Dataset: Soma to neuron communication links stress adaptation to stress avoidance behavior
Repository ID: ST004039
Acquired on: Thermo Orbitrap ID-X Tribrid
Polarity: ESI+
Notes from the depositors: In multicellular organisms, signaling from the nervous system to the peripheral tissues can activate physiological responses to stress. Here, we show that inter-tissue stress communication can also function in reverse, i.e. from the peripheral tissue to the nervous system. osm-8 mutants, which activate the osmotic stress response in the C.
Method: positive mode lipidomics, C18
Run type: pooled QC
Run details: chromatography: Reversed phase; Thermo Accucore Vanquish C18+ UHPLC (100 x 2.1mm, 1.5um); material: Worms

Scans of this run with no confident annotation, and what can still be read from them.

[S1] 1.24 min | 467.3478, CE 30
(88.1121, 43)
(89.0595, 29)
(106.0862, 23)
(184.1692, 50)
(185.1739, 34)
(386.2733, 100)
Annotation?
Small ions: 106.0862 C4H12NO2+, 89.0595 C4H9O2+, 88.1121 C5H14N+. Often a marker: 89.0595 (polyethylene glycol unit); isomers are possible.

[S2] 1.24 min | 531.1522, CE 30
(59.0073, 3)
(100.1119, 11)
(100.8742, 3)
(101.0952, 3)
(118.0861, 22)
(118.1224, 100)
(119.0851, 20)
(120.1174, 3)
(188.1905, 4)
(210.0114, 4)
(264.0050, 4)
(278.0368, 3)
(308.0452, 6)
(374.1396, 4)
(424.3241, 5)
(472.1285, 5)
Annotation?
Small ions: 119.0851 C9H11+, 118.1224 C6H16NO+, 118.0861 C5H12NO2+.

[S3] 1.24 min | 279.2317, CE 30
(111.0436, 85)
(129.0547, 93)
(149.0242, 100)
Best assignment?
Ion formula C18H31O2+; adduct and structure open. This scan alone may not settle the call. The spectrum may be mixed.

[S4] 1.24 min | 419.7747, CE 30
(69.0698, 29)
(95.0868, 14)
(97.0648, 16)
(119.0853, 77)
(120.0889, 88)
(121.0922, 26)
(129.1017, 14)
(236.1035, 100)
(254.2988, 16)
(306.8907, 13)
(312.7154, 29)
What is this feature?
Small ions: 119.0853 C9H11+, 97.0648 C6H9O+, 69.0698 C5H9+.

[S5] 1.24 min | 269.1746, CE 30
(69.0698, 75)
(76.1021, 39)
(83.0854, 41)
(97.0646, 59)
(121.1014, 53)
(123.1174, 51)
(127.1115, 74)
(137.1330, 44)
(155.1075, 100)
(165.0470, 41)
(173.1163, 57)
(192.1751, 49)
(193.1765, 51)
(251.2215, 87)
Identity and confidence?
Precursor loses C5H8O4 to 137.1330, C6H10O4 to 123.1174. Best ion formula, uncertain: C15H25O4+. The spectrum may be mixed.

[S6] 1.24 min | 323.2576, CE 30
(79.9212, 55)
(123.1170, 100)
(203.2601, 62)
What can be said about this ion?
Ion formula C20H35O3+; adduct and structure open. This scan alone may not settle the call. The spectrum may be mixed.

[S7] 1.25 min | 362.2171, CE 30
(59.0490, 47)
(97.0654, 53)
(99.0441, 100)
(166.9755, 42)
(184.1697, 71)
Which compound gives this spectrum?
Best ion formula, uncertain: C17H32NO7+.

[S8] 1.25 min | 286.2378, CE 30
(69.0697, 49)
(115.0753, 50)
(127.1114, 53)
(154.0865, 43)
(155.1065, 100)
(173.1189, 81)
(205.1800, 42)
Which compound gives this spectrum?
Best ion formula, uncertain: C16H32NO3+.

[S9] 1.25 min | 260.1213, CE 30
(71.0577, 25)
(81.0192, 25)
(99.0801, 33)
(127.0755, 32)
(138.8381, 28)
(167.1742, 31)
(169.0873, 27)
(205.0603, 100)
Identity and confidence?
No confident match or formula.

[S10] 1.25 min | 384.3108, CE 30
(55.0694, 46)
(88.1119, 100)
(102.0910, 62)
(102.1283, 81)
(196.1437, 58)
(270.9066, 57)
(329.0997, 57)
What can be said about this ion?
Best ion formula, uncertain: C22H42NO4+.

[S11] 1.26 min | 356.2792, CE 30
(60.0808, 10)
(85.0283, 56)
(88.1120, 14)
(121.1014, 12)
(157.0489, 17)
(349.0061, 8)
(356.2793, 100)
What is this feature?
Ion formula C20H38NO4+; adduct and structure open.

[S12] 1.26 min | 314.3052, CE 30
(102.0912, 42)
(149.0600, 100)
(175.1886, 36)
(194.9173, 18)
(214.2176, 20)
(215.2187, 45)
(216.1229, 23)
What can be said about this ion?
Best ion formula, uncertain: C19H40NO2+. This scan alone may not settle the call.

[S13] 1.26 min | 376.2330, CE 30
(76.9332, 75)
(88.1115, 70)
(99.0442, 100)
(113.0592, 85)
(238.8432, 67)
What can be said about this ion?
Best ion formula, uncertain: C18H34NO7+.

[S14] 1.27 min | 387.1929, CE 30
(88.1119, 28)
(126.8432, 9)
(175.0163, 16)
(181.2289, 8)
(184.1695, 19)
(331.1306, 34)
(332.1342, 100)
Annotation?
Precursor loses C4H8 to 331.1306. Best ion formula, uncertain: C21H27N2O5+. This scan alone may not settle the call.

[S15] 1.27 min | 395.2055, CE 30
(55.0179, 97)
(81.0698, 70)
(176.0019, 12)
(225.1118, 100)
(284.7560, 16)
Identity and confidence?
Best ion formula, uncertain: C21H31O7+.
